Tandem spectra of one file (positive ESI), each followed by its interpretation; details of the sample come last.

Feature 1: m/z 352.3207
55.0552   29.00 (C4H7+), 57.0708   28.30 (C4H9+), 67.0551   59.28 (C5H7+), 69.0707   45.00 (C5H9+), 71.0863   19.90 (C5H11+), 79.0551   15.91 (C6H7+), 81.0706   83.69 (C6H9+), 83.0498   12.50 (C5H7O+),
83.0863   58.20 (C6H11+), 85.1018   13.00 (C6H13+), 93.0703   22.40 (C7H9+), 95.0861   93.12 (C7H11+), 97.0653   10.60 (C6H9O+), 97.1017   29.71 (C7H13+), 107.0860   27.00 (C8H11+), 109.1016   42.70 (C8H13+),
121.1015   24.00 (C9H13+), 123.1169   17.50 (C9H15+), 135.1171   24.10 (C10H15+), 149.1321   18.40 (C11H17+), 167.1432   13.90 (C11H19O+), 308.1283   14.29, 322.0706   14.29, 335.2943   90.82 (C22H39O2+ (NH3 lost)),
336.1230   24.50, 337.0932   12.00, 337.1313   18.40, 352.3209   100.00 (C22H42NO2+ precursor)
Which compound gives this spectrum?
Likely formula C22H38O2 ([M+NH4]+, ion C22H42NO2+). CE 27.5.

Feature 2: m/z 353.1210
280.0934   2.70, 281.1001   8.00 (C12H18NaO6+ (C3H4O2 lost)), 297.1316   4.80 (C13H22NaO6+ (C2O2 lost)), 308.0911   4.60, 309.0952   38.79 (C13H18NaO7+ (C2H4O lost)), 309.1303   2.90 (C14H22NaO6+ (CO2 lost)), 310.1025   11.30 (C13H19NaO7+•), 323.1088   1.20,
324.1209   2.70, 325.1262   46.70 (C14H22NaO7+ (CO lost)), 337.0898   9.40 (C14H18NaO8+ (CH4 lost)), 337.1268   2.50, 338.0974   2.20, 338.1328   1.10, 351.1048   4.00, 353.1211   100.00 (C15H22NaO8+ precursor)
Annotation?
Tentative composition C15H22NaO8+. CE 27.5.

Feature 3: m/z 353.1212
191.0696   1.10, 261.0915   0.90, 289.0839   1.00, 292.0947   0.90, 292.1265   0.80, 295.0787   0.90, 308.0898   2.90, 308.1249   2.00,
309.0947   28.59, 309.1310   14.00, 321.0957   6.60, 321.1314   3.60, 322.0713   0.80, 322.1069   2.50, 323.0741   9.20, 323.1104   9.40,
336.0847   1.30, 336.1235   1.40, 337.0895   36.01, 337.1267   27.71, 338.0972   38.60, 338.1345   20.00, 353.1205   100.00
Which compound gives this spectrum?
Mass differences fit CH2O to 323.1104, CH4O to 321.0957, CO2 to 309.1310. Ranked ion formulas (unconfirmed): C21H21O3S+ (75% of fragment height); C15H22NaO8+ (75% of fragment height). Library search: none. CE 27.5.

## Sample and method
Study organism: Coptis chinensis
MS platform: Q Exactive
Project: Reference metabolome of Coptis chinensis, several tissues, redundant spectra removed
